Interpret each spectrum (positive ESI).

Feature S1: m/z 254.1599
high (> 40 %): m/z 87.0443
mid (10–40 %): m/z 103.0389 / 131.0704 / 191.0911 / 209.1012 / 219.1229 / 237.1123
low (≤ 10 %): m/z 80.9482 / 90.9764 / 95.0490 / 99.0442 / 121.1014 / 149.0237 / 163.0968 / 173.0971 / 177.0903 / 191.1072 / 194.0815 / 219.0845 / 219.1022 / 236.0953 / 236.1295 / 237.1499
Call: Best ion formula, uncertain: C10H24NO6+. Confidence 0.59. Eluted at 1.6 min.
Fragment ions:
- 87.0443: C4H7O2+ loss of C6H17NO4
- 95.0490: C6H7O+ loss of C4H17NO5
- 99.0442: C5H7O2+ loss of C5H17NO4
- 103.0389: C4H7O3+ loss of C6H17NO3
- 121.1014: C9H13+ loss of CH11NO6
- 131.0704: C6H11O3+ loss of C4H13NO3
- 163.0968: C7H15O4+ loss of C3H9NO2
- 191.0911: C8H15O5+ loss of C2H9NO
- 209.1012: C8H17O6+ loss of C2H7N
- 219.1229: C10H19O5+ loss of H2O + NH3

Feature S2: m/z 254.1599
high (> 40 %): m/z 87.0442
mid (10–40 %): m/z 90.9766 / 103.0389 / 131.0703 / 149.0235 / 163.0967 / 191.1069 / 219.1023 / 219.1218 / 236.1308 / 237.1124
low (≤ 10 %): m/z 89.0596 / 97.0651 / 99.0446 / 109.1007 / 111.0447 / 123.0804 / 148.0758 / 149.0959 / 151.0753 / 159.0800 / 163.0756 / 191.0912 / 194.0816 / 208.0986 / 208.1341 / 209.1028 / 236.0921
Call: Best ion formula, uncertain: C10H24NO6+. Confidence 0.57. Eluted at 1.5 min.
Fragment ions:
- 87.0442: C4H7O2+ loss of C6H17NO4
- 89.0596: C4H9O2+ loss of C6H15NO4
- 97.0651: C6H9O+ loss of C4H15NO5
- 99.0446: C5H7O2+ loss of C5H17NO4
- 103.0389: C4H7O3+ loss of C6H17NO3
- 109.1007: C8H13+ loss of C2H11NO6
- 111.0447: C6H7O2+ loss of C4H17NO4
- 123.0804: C8H11O+ loss of C2H13NO5
- 131.0703: C6H11O3+ loss of C4H13NO3
- 151.0753: C9H11O2+ loss of CH13NO4
- 163.0967: C7H15O4+ loss of C3H9NO2
- 191.0912: C8H15O5+ loss of C2H9NO
- 209.1028: C8H17O6+ loss of C2H7N

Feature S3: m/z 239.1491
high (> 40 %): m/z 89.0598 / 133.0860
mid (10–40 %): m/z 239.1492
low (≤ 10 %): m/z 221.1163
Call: [M+H]+ of C10H22O6, probably pentaethylene glycol, OCCOCCOCCOCCOCCO. Likely class: Organooxygen compounds. Confidence 0.87. Eluted at 1.5 min.
Fragment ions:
- 89.0598: C4H9O2+ (*CCOCCO)
- 239.1492: C10H23O6+ (precursor)
Ranked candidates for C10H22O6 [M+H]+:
- pentaethylene glycol, OCCOCCOCCOCCOCCO, p=0.87
- none of these, p=0.13

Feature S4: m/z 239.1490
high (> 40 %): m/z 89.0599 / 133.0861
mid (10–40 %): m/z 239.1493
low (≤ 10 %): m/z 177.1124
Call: [M+H]+ of C10H22O6, probably pentaethylene glycol, OCCOCCOCCOCCOCCO. Confidence 0.88. Eluted at 1.6 min.
Fragment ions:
- 89.0599: C4H9O2+ (*CCOCCO)
- 177.1124: C8H17O4+ (*CCOCCOCCOCCO)
- 239.1493: C10H23O6+ (precursor)
Ranked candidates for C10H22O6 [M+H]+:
- pentaethylene glycol, OCCOCCOCCOCCOCCO, p=0.88
- none of these, p=0.12

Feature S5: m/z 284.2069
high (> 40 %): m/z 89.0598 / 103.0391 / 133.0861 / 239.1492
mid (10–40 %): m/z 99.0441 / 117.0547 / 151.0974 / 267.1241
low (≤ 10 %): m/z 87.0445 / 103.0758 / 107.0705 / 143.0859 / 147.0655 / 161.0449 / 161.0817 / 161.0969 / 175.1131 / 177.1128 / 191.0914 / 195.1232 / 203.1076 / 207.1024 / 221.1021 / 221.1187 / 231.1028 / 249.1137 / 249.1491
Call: Ion C12H30NO6+, likely [M+NH4]+ of C12H26O6; structure open. Confidence 0.86. Eluted at 2.0 min.
Fragment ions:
- 87.0445: C4H7O2+ loss of C8H23NO4
- 89.0598: C4H9O2+ loss of C8H21NO4
- 99.0441: C5H7O2+ loss of C7H23NO4
- 103.0391: C4H7O3+ loss of C8H23NO3
- 103.0758: C5H11O2+ loss of C7H19NO4
- 107.0705: C4H11O3+ loss of C8H19NO3
- 117.0547: C5H9O3+ loss of C7H21NO3
- 143.0859: C11H11+ loss of CH19NO6
- 147.0655: C6H11O4+ loss of C6H19NO2
- 151.0974: C6H15O4+ loss of C6H15NO2
- 195.1232: C8H19O5+ loss of C4H11NO
- 239.1492: C10H23O6+ loss of C2H7N

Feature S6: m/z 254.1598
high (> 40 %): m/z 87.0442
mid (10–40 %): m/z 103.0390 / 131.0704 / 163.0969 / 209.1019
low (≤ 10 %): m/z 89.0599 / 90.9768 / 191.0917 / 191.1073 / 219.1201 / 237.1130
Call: Ion C10H24NO6+, likely [M+NH4]+ of C10H20O6; structure open. A better scan would help confirm this. Confidence 0.92. Eluted at 1.8 min.
Fragment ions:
- 87.0442: C4H7O2+ loss of C6H17NO4
- 89.0599: C4H9O2+ loss of C6H15NO4
- 103.0390: C4H7O3+ loss of C6H17NO3
- 131.0704: C6H11O3+ loss of C4H13NO3
- 163.0969: C7H15O4+ loss of C3H9NO2
- 191.0917: C8H15O5+ loss of C2H9NO
- 209.1019: C8H17O6+ loss of C2H7N
Ranked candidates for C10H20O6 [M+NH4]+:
- 1,4,7,10,13-pentaoxacyclopentadecan-2-ol, OC1COCCOCCOCCOCCO1, p=0.05
- methyl 3-[2-[2-(2-hydroxyethoxy)ethoxy]ethoxy]propanoate, COC(=O)CCOCCOCCOCCO, p=0.03
- 2-[2-[2-(2-hydroxyethoxy)ethoxy]ethoxy]ethyl acetate, CC(=O)OCCOCCOCCOCCO (in silico), p=0.03
- none of these, p=0.89

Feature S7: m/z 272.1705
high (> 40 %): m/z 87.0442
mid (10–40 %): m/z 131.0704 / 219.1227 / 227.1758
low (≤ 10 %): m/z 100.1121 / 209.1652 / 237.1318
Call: Ion C10H26NO7+, likely [M+NH4]+ of C10H22O7; structure open. Confidence 0.81. Eluted at 1.9 min.
Fragment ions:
- 87.0442: C4H7O2+ loss of C6H19NO5
- 131.0704: C6H11O3+ loss of C4H15NO4
- 219.1227: C10H19O5+ loss of 2 H2O + NH3

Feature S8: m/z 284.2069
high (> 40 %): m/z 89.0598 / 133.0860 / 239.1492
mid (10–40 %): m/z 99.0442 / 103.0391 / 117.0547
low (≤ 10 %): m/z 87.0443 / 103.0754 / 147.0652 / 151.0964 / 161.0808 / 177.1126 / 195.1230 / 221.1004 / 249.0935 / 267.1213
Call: Ion C12H30NO6+, likely [M+NH4]+ of C12H26O6; structure open. Confidence 0.82. Eluted at 2.2 min.
Fragment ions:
- 87.0443: C4H7O2+ loss of C8H23NO4
- 89.0598: C4H9O2+ loss of C8H21NO4
- 99.0442: C5H7O2+ loss of C7H23NO4
- 103.0391: C4H7O3+ loss of C8H23NO3
- 103.0754: C5H11O2+ loss of C7H19NO4
- 117.0547: C5H9O3+ loss of C7H21NO3
- 147.0652: C6H11O4+ loss of C6H19NO2
- 151.0964: C6H15O4+ loss of C6H15NO2
- 195.1230: C8H19O5+ loss of C4H11NO
- 239.1492: C10H23O6+ loss of C2H7N

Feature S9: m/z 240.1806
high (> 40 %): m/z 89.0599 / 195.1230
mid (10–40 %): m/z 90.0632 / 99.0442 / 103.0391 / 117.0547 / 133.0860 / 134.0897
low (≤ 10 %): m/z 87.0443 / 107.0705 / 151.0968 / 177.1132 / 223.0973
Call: Ion C10H26NO5+, likely [M+NH4]+ of C10H22O5; structure open. Confidence 0.90. Eluted at 1.9 min.
Fragment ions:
- 87.0443: C4H7O2+ loss of C6H19NO3
- 89.0599: C4H9O2+ loss of C6H17NO3
- 99.0442: C5H7O2+ loss of C5H19NO3
- 103.0391: C4H7O3+ loss of C6H19NO2
- 107.0705: C4H11O3+ loss of C6H15NO2
- 117.0547: C5H9O3+ loss of C5H17NO2
- 151.0968: C6H15O4+ loss of C4H11NO
- 177.1132: C8H17O4+ loss of C2H9NO
- 195.1230: C8H19O5+ loss of C2H7N
Ranked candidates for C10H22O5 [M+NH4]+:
- 3,6,9,12-Tetraoxatetradecan-1-ol, CCOCCOCCOCCOCCO, p=0.43
- none of these, p=0.57

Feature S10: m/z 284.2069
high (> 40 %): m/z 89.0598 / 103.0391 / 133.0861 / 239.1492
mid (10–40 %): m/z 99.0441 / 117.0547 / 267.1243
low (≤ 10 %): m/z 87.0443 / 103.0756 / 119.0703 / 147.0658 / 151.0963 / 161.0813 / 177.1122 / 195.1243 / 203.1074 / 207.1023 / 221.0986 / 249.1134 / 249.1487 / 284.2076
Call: Ion C12H30NO6+, likely [M+NH4]+ of C12H26O6; structure open. Confidence 0.81. Eluted at 2.1 min.
Fragment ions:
- 87.0443: C4H7O2+ loss of C8H23NO4
- 89.0598: C4H9O2+ loss of C8H21NO4
- 99.0441: C5H7O2+ loss of C7H23NO4
- 103.0391: C4H7O3+ loss of C8H23NO3
- 103.0756: C5H11O2+ loss of C7H19NO4
- 117.0547: C5H9O3+ loss of C7H21NO3
- 119.0703: C5H11O3+ loss of C7H19NO3
- 147.0658: C6H11O4+ loss of C6H19NO2
- 151.0963: C6H15O4+ loss of C6H15NO2
- 239.1492: C10H23O6+ loss of C2H7N
- 284.2076: C12H30NO6+ (precursor)

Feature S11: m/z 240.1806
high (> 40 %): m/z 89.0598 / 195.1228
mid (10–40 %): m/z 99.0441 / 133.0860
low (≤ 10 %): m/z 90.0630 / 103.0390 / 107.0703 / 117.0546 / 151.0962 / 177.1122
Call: [M+NH4]+ of C10H22O5, probably 3,6,9,12-Tetraoxatetradecan-1-ol, CCOCCOCCOCCOCCO. Likely class: Organooxygen compounds. Confidence 0.72. Eluted at 1.7 min.
Fragment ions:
- 89.0598: C4H9O2+ loss of C6H17NO3
- 99.0441: C5H7O2+ loss of C5H19NO3
- 103.0390: C4H7O3+ loss of C6H19NO2
- 107.0703: C4H11O3+ (*OCCOCCO)
- 117.0546: C5H9O3+ loss of C5H17NO2
- 151.0962: C6H15O4+ (*OCCOCCOCCO)
- 177.1122: C8H17O4+ loss of C2H9NO
- 195.1228: C8H19O5+ loss of C2H7N
Ranked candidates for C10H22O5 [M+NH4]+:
- 3,6,9,12-Tetraoxatetradecan-1-ol, CCOCCOCCOCCOCCO, p=0.72
- none of these, p=0.28

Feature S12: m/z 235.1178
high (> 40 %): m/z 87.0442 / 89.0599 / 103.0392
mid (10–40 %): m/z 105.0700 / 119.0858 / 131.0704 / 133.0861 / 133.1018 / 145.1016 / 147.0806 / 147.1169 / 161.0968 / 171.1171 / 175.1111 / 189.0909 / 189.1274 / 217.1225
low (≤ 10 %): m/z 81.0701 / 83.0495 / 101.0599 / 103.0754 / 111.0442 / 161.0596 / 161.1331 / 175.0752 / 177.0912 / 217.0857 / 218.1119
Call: Best ion formula, uncertain: C10H19O6+. Confidence 0.52. Eluted at 2.2 min.
Fragment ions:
- 81.0701: C6H9+ loss of C4H10O6
- 83.0495: C5H7O+ loss of C5H12O5
- 87.0442: C4H7O2+ loss of C6H12O4
- 89.0599: C4H9O2+ loss of C6H10O4
- 101.0599: C5H9O2+ loss of C5H10O4
- 103.0392: C4H7O3+ loss of C6H12O3
- 103.0754: C5H11O2+ loss of C5H8O4
- 105.0700: C8H9+ loss of C2H10O6
- 111.0442: C6H7O2+ loss of C4H12O4
- 119.0858: C9H11+ loss of CH8O6
- 131.0704: C6H11O3+ loss of C4H8O3

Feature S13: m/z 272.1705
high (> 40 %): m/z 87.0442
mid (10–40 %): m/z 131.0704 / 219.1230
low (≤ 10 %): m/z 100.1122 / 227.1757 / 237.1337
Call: Ion C10H26NO7+, likely [M+NH4]+ of C10H22O7; structure open. Confidence 0.82. Eluted at 2.0 min.
Fragment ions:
- 87.0442: C4H7O2+ loss of C6H19NO5
- 131.0704: C6H11O3+ loss of C4H15NO4
- 219.1230: C10H19O5+ loss of 2 H2O + NH3
- 237.1337: C10H21O6+ loss of H2O + NH3

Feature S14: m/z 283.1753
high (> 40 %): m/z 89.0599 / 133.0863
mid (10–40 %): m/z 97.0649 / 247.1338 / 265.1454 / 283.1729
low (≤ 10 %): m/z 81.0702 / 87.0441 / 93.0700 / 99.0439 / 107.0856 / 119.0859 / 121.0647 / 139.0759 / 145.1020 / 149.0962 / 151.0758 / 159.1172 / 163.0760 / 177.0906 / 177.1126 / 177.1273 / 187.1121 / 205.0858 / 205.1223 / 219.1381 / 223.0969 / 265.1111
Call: Tentatively Hexaethylene glycol, OCCOCCOCCOCCOCCOCCO (C12H26O7, [M+H]+). Confidence 0.56. Eluted at 2.1 min.
Fragment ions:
- 81.0702: C6H9+
- 87.0441: C4H7O2+ loss of C8H20O5
- 89.0599: C4H9O2+ loss of C8H18O5
- 93.0700: C7H9+ loss of C5H18O7
- 97.0649: C6H9O+ loss of C6H18O6
- 99.0439: C5H7O2+ loss of C7H20O5
- 107.0856: C8H11+ loss of C4H16O7
- 119.0859: C9H11+ loss of C3H16O7
- 121.0647: C8H9O+ loss of C4H18O6
- 139.0759: C8H11O2+ loss of C4H16O5
- 145.1020: C11H13+ loss of CH14O7
- 149.0962: C10H13O+ loss of C2H14O6
- 151.0758: C9H11O2+ loss of C3H16O5
- 177.1126: C8H17O4+ loss of C4H10O3
- 283.1729: C12H27O7+ (precursor)
Ranked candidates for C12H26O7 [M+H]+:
- Hexaethylene glycol, OCCOCCOCCOCCOCCOCCO, p=0.56
- none of these, p=0.44

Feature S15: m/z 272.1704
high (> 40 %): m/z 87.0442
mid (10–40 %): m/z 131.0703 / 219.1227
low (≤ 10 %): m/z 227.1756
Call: Ion C10H26NO7+, likely [M+NH4]+ of C10H22O7; structure open. Confidence 0.83. Eluted at 2.1 min.
Fragment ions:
- 87.0442: C4H7O2+ loss of C6H19NO5
- 131.0703: C6H11O3+ loss of C4H15NO4
- 219.1227: C10H19O5+ loss of 2 H2O + NH3

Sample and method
Source given for the study: environmental samples
MS platform: Q Exactive
Study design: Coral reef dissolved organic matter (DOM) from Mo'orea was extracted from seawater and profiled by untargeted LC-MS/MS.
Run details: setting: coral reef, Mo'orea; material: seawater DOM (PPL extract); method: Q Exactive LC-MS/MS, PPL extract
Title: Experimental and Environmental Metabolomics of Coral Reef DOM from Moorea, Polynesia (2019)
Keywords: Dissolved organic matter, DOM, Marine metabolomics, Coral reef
